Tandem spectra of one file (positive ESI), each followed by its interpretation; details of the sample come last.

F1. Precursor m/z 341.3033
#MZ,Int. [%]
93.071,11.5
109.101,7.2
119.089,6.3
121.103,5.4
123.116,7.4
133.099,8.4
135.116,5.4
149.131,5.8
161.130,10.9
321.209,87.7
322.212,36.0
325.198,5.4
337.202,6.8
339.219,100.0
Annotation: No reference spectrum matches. No formula scored well. By mass alone: 123.116 C9H15+, 109.101 C8H13+. tR 9.7 min.

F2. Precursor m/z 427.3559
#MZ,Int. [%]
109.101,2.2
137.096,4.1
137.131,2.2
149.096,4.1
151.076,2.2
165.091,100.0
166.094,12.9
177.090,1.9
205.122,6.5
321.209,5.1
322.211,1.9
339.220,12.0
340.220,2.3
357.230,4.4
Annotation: Tentative composition C29H47O2+. A better scan would help confirm this. Estimated probability 0.89. tR 9.7 min.
Annotated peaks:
205.122 = C13H17O2+
165.091 = C10H13O2+
149.096 = C10H13O+
137.096 = C9H13O+

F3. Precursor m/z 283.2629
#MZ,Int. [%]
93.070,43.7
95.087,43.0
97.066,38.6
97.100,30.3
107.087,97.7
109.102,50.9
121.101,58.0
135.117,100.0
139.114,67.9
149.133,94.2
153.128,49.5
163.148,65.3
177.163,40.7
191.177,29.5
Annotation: Composition C18H35O2+; not identified further. A better scan would help confirm this. tR 9.8 min.

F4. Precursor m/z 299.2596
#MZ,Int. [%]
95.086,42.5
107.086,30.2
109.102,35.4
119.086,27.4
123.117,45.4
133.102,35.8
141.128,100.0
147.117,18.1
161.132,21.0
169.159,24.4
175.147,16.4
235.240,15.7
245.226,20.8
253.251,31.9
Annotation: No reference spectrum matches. No formula scored well. By mass alone: 169.159 C11H21O+, 141.128 C9H17O+, 123.117 C9H15+, 95.086 C7H11+. tR 9.9 min.

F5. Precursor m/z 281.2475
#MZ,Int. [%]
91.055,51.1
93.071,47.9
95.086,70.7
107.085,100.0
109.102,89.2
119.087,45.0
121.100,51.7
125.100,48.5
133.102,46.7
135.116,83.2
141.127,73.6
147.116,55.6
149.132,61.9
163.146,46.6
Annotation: Tentative composition C18H33O2+. A better scan would help confirm this. Estimated probability 0.82. tR 9.9 min.
Annotated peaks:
149.132 = C11H17+
147.116 = C11H15+
141.127 = C9H17O+
135.116 = C10H15+
133.102 = C10H13+
121.100 = C9H13+
109.102 = C8H13+
107.085 = C8H11+
91.055 = C7H7+

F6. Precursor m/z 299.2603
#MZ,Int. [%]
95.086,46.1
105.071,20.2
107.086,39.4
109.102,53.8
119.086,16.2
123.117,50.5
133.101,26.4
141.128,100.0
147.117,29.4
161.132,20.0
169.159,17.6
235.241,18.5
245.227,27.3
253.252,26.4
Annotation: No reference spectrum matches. No formula scored well. By mass alone: 141.128 C9H17O+, 123.117 C9H15+. tR 9.9 min.

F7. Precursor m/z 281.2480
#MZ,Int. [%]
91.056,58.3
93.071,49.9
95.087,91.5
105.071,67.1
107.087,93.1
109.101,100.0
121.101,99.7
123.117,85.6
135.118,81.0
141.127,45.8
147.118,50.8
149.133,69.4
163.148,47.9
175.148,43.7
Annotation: Tentative composition C18H33O2+. A better scan would help confirm this. tR 9.9 min.

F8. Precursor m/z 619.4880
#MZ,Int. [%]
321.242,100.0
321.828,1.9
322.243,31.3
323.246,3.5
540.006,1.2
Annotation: Tentative composition C36H68NaO6+. Estimated probability 0.82. tR 9.9 min.
Annotated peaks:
321.242 = C20H33O3+

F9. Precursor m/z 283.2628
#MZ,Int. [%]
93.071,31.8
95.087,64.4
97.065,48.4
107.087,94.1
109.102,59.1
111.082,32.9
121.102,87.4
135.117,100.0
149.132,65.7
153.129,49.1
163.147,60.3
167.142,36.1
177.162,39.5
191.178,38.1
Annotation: Composition C18H35O2+; not identified further. A better scan would help confirm this. tR 10.0 min.

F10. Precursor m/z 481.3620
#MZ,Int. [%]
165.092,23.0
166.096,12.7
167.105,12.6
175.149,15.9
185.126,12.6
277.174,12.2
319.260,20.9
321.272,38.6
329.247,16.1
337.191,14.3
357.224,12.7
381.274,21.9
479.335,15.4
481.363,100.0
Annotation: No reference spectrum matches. No formula scored well. tR 10.1 min.

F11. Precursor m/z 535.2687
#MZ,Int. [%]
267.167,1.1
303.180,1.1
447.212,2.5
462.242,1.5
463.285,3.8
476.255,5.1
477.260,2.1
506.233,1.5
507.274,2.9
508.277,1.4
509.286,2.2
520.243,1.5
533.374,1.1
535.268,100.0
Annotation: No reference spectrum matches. No formula scored well. Mass differences fit CO to 507.274. tR 10.3 min.

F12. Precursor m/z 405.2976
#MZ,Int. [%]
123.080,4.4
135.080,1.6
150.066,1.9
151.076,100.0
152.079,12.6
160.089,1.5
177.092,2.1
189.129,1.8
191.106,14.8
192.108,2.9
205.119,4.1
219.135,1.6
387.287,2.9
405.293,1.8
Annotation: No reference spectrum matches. Tentative formulas, best first: C25H41O4+ 0.91. If C25H41O4+: fragments: 191.106 C12H15O2+, 151.076 C9H11O2+, 123.080 C8H11O+. tR 10.3 min.

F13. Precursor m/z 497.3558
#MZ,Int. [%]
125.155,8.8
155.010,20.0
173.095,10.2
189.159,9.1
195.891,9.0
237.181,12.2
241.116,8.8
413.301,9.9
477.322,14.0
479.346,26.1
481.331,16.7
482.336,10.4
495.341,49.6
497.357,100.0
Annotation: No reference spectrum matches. No formula scored well. Mass differences fit H2O to 479.346. tR 10.3 min.

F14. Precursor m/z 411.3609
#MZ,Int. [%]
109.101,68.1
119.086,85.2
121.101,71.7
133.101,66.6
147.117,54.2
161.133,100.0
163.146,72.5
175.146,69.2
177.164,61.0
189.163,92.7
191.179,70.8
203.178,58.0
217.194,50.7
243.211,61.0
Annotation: Composition C29H47O+; not identified further. Estimated probability 1.00. tR 10.4 min.
Chance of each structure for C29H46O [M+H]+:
0.14 CC1(C)CCC2=C(C1)C1CCC3C4(C)CCC(=O)C(C)(C)C4CCC3(C)C1(C)CC2
0.86 not listed
Annotated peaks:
243.211 = C18H27+
217.194 = C16H25+
203.178 = C15H23+
191.179 = C14H23+
189.163 = C14H21+
177.164 = C13H21+
147.117 = C11H15+
133.101 = C10H13+
121.101 = C9H13+
119.086 = C9H11+
109.101 = C8H13+

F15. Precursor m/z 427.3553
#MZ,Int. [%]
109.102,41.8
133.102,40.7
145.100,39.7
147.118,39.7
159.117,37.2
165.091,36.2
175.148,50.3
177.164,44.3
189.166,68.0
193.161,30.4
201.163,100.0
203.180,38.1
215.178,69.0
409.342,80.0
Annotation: Composition C29H47O2+; not identified further. A better scan would help confirm this. tR 10.6 min.

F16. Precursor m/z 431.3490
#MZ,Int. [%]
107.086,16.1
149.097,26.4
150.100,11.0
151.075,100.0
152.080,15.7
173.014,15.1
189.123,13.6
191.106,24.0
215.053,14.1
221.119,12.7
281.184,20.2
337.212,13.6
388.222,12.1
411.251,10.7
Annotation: Composition C28H47O3+; not identified further. A better scan would help confirm this. tR 10.8 min.

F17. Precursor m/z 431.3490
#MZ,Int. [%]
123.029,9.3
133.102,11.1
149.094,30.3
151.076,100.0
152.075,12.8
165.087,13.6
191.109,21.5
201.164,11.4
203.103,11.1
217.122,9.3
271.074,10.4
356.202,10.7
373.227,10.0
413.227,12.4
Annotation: Composition C28H47O3+; not identified further. A better scan would help confirm this. tR 10.8 min.

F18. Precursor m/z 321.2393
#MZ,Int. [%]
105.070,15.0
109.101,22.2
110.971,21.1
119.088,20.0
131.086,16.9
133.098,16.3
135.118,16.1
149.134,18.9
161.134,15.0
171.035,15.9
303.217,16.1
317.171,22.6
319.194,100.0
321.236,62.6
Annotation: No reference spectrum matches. No formula scored well. By mass alone: 109.101 C8H13+, 105.070 C8H9+. tR 10.9 min.

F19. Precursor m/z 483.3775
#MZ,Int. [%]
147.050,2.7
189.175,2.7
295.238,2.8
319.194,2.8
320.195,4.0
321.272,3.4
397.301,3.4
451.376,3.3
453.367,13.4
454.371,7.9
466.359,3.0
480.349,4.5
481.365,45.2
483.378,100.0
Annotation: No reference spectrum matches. Tentative formulas, best first: C27H51N2O5+ 0.20. Mass differences fit CH2O to 453.367. tR 10.9 min.

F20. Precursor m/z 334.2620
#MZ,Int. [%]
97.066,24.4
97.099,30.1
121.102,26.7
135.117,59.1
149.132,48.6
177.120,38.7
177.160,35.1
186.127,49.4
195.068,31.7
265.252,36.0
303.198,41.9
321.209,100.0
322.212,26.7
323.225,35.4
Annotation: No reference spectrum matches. No formula scored well. tR 10.9 min.

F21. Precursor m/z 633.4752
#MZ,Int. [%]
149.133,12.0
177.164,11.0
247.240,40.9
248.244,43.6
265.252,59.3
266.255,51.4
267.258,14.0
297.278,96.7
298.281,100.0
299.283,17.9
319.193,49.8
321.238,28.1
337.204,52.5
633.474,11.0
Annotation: Tentative composition C35H69O7S+. tR 11.0 min.

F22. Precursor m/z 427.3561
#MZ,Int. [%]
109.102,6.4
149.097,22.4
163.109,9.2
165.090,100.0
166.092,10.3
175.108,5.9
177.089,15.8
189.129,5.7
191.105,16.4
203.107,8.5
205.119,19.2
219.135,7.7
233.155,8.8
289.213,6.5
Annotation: Likely formula C29H46O2 ([M+H]+, ion C29H47O2+). A better scan would help confirm this. Estimated probability 0.75. tR 11.0 min.
Annotated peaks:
203.107 = C13H15O2+
165.090 = C10H13O2+
149.097 = C10H13O+
109.102 = C8H13+

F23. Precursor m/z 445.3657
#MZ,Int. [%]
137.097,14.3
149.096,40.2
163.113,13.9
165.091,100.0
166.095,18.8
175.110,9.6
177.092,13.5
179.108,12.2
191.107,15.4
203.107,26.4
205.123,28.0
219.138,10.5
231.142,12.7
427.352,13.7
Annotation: Composition C29H49O3+; not identified further. A better scan would help confirm this. Estimated probability 0.95. tR 11.0 min.
Annotated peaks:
219.138 = C14H19O2+
203.107 = C13H15O2+
191.107 = C12H15O2+
177.092 = C11H13O2+
165.091 = C10H13O2+
149.096 = C10H13O+
137.097 = C9H13O+

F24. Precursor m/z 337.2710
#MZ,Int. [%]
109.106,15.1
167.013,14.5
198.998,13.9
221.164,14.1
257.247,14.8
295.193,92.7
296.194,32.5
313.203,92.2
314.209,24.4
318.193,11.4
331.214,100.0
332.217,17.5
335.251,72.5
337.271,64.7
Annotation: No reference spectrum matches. No formula scored well. tR 11.2 min.

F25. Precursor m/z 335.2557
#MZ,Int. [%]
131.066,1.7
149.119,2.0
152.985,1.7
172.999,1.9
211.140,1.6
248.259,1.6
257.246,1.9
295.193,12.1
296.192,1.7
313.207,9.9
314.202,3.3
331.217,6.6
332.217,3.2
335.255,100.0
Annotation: Composition C19H36NaO3+; not identified further. Another ion of the same compound would help confirm this. tR 11.2 min.

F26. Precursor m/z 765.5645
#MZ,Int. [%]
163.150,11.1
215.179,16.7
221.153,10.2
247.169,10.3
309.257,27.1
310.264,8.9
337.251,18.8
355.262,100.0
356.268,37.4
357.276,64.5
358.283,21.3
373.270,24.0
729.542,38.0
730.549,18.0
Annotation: Tentative composition C48H77O7+. Estimated probability 0.51. tR 11.3 min.
Chance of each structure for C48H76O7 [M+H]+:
0.24 CC(CCC(=O)OC1CCC2(C)C(CCC3C2CC(O)C2(C)C(C(C)CCC(=O)O)CCC32)C1)C1CCC2C3CCC4CC(O)CCC4(C)C3CC(=O)C12C
0.76 not listed
Annotated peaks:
730.549 = C48H74O5+•
729.542 = C48H73O5+
355.262 = C24H35O2+
337.251 = C24H33O+
309.257 = C23H33+
247.169 = C16H23O2+
221.153 = C14H21O2+
215.179 = C16H23+

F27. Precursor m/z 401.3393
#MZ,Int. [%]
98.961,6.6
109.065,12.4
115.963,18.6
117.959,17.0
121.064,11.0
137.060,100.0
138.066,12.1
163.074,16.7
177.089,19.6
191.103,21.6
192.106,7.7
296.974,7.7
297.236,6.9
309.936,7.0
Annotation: Composition C27H45O2+; not identified further. A better scan would help confirm this. Estimated probability 0.92. tR 11.3 min.
Chance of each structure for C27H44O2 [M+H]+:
0.28 CC(=CCCC1(C)CCc2cc(O)cc(C)c2O1)CCCC(C)CCCC(C)C
0.72 not listed
Annotated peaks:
163.074 = C10H11O2+
137.060 = C8H9O2+
121.064 = C8H9O+
109.065 = C7H9O+

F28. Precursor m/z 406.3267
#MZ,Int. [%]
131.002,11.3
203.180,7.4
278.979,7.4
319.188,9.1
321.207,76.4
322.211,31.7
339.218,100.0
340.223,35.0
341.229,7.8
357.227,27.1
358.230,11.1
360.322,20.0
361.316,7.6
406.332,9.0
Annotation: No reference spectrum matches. No formula scored well. Mass differences fit CH2O2 to 360.322. tR 11.5 min.

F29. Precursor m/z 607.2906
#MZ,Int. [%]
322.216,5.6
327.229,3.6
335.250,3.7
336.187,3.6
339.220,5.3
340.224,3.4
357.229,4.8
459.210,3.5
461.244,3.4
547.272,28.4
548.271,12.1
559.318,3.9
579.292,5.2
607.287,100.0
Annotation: Tentative composition C36H39N4O5+. A better scan would help confirm this. tR 11.6 min.

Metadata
Species: Homo sapiens
Mass spectrometer: maXis
Material: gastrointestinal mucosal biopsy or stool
Method: aqueous extract, maXis
Data set: Human dataset
Tags: Human, Gastrointestinal tract
